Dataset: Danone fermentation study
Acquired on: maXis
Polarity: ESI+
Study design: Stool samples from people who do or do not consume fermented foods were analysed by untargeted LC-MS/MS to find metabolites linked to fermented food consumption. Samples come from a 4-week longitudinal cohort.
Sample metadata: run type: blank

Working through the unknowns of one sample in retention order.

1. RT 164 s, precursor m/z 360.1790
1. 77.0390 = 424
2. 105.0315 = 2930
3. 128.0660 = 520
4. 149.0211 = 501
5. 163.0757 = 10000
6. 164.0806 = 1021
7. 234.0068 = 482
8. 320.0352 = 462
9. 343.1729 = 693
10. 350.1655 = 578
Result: Best ion formula, uncertain: C20H26NO5+. This ion alone may not settle the call. Estimated probability 0.52.
Peak assignments: 77.0390: C6H5+ | 163.0757: C10H11O2+

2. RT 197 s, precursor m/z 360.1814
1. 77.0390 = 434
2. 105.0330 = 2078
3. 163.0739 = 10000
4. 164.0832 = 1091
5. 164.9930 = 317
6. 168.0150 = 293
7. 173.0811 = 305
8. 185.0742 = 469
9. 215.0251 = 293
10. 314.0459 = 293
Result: Best ion formula, uncertain: C20H26NO5+. This ion alone may not settle the call.

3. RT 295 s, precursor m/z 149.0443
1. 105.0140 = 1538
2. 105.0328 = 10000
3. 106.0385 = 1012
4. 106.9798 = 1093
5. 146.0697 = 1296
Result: Best ion formula, uncertain: C5H9O5+.

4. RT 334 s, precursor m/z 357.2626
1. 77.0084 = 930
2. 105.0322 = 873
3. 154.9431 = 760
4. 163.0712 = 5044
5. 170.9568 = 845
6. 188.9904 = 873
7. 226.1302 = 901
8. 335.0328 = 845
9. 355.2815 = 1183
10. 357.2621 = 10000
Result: No formula scored well. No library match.

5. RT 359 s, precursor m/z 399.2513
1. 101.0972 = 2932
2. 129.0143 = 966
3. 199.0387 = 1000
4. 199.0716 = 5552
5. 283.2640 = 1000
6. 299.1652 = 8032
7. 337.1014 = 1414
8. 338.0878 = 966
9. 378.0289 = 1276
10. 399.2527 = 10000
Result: The ion is C18H40O7P+.

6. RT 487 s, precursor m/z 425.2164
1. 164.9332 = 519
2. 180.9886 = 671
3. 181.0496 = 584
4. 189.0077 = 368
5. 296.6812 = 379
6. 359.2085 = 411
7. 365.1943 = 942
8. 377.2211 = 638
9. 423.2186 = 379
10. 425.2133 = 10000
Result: Neutral losses: C2H4O2 to 365.1943. No formula scored well. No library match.

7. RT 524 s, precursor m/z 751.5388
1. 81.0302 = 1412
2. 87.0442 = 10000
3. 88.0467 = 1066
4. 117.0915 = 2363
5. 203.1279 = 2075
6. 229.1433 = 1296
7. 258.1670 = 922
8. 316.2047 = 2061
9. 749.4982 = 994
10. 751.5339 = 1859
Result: Fragments with one fitting formula: 117.0915 C6H13O2+, 87.0442 C4H7O2+. No formula scored well. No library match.

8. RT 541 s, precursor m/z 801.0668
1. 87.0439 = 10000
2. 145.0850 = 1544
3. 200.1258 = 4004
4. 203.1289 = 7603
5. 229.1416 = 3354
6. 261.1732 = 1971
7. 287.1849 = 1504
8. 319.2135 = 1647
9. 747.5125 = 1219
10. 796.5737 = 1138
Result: Fragments with one fitting formula: 87.0439 C4H7O2+. No formula scored well. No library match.

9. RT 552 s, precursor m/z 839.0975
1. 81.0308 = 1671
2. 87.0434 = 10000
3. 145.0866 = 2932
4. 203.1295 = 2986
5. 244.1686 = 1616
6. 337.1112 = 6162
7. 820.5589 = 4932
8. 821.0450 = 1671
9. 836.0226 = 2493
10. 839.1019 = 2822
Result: Fragments with one fitting formula: 145.0866 C7H13O3+, 87.0434 C4H7O2+. No formula scored well. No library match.

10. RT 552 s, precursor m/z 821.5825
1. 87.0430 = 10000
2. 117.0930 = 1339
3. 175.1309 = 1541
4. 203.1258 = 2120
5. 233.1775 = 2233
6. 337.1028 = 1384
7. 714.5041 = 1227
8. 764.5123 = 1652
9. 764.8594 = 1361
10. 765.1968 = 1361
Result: Fragments with one fitting formula: 87.0430 C4H7O2+. No formula scored well. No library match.

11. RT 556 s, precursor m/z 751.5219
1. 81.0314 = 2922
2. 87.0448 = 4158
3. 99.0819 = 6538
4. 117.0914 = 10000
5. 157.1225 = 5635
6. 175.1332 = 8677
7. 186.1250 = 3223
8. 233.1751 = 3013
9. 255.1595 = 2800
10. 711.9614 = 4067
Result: Fragments with one fitting formula: 157.1225 C9H17O2+, 117.0914 C6H13O2+, 87.0448 C4H7O2+. No formula scored well. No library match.

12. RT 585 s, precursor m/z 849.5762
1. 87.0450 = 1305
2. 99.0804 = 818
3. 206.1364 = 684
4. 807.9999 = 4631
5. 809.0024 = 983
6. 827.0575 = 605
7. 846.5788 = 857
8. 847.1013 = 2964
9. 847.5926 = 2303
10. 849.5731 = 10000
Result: Fragments with one fitting formula: 99.0804 C6H11O+. No formula scored well. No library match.

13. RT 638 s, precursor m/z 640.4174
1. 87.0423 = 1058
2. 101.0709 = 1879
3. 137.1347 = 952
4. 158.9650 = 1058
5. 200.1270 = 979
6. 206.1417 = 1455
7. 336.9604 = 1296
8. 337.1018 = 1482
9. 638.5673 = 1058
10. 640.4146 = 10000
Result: Best ion formula, uncertain: C33H58N3O9+. This scan alone may not settle the call.

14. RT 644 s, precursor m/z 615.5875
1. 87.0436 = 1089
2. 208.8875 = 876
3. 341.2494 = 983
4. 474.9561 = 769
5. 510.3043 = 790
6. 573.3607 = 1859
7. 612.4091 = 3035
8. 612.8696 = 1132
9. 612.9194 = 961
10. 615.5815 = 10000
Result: Fragments with one fitting formula: 87.0436 C4H7O2+. No formula scored well. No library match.

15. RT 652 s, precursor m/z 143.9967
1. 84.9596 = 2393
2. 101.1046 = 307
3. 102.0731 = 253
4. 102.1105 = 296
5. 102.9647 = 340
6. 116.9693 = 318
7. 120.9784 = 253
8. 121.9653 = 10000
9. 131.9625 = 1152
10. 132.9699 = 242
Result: Likely inorganic or metal-containing ion. Estimated probability 0.80.

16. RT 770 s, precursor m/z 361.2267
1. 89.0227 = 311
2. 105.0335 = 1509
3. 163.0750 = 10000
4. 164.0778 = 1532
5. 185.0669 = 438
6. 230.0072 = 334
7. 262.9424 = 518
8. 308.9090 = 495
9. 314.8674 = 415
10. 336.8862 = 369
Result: Ranked ion formulas (unconfirmed): C16H33N4O3S+ (54% of fragment height). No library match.
